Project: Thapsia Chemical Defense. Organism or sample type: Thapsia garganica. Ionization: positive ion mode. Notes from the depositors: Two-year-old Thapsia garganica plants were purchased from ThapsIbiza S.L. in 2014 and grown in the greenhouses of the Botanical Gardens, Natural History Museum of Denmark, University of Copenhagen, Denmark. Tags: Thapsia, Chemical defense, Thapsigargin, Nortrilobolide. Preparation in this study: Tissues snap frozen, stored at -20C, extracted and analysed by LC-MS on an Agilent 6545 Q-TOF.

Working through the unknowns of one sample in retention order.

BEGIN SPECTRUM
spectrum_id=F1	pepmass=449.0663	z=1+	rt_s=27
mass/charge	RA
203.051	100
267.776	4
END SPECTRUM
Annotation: Formula candidates: C19H22KO8S+ 0.14.

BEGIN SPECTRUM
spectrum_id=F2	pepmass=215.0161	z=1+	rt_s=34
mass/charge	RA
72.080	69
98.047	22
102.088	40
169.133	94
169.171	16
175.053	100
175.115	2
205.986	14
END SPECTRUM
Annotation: No annotation.

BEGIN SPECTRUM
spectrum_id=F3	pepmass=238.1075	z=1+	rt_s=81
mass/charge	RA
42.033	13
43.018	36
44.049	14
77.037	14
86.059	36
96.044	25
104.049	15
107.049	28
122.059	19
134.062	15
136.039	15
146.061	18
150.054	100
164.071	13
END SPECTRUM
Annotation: Likely formula C12H15NO4 ([M+H]+, ion C12H16NO4+). Confidence 0.78.
Peaks:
- 164.071: C9H10NO2+ (loss of C3H6O2)
- 150.054: C8H8NO2+ (loss of C4H8O2)
- 136.039: C7H6NO2+ (loss of C5H10O2)
- 122.059: C7H8NO+ (loss of C5H8O3)
- 107.049: C7H7O+ (loss of C5H9NO3)
- 104.049: C7H6N+ (loss of C5H10O4)
- 96.044: C5H6NO+ (loss of C7H10O3)
- 86.059: C4H8NO+ (loss of C8H8O3)
- 44.049: C2H6N+ (loss of C10H10O4)
- 43.018: C2H3O+ (loss of C10H13NO3)
- 42.033: C2H4N+ (loss of C10H12O4)

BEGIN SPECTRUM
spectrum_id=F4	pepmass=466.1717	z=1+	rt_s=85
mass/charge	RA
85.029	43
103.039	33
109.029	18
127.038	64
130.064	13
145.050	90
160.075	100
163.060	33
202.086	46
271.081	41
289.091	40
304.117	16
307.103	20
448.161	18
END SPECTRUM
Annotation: Neutral losses: H2O to 448.161, C6H10O5 to 304.117. Low-mass fragments fit 130.064 C9H8N+, 109.029 C6H5O2+, 103.039 C4H7O3+, 85.029 C4H5O2+.

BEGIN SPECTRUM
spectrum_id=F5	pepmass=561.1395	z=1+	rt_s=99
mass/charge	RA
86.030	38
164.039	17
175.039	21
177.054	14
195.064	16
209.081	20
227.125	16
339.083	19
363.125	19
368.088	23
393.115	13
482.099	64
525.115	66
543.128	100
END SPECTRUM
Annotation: Tentative composition C30H25O11+. Confidence 0.82.
Peaks:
- 543.128: C30H23O10+ (loss of H2O)
- 525.115: C30H21O9+ (loss of 2 H2O)
- 482.099: C28H18O8+•
- 368.088: C20H16O7+•
- 209.081: C11H13O4+
- 195.064: C10H11O4+
- 177.054: C10H9O3+
- 175.039: C10H7O3+

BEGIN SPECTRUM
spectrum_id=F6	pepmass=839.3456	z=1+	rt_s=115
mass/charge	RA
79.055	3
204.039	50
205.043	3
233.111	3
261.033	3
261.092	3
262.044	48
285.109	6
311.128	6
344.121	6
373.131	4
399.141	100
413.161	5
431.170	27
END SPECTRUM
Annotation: Tentative composition C42H56NaO16+. Confidence 0.78.
Peaks:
- 431.170: C23H27O8+
- 413.161: C14H30NaO12+
- 311.128: C19H19O4+
- 285.109: C15H18NaO4+
- 262.044: C11H11NaO6+•
- 204.039: C9H9NaO4+•

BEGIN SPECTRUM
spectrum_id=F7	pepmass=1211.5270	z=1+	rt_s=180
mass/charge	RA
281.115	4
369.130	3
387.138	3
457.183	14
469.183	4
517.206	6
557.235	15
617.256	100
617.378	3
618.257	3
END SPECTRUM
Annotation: Tentative composition C60H84NaO24+. Much of the strong signal is not assigned to this ion.

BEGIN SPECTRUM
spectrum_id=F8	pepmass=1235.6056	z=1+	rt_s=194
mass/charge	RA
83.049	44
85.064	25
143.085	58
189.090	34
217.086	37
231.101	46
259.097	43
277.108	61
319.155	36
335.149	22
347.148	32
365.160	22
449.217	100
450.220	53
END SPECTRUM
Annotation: Tentative composition C59H95O27+. Confidence 0.86.
Peaks:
- 449.217: C24H33O8+
- 365.160: C19H25O7+
- 347.148: C19H23O6+
- 335.149: C18H23O6+
- 277.108: C15H17O5+
- 259.097: C15H15O4+
- 231.101: C14H15O3+
- 217.086: C13H13O3+
- 189.090: C12H13O2+
- 143.085: C11H11+
- 85.064: C5H9O+
- 83.049: C5H7O+
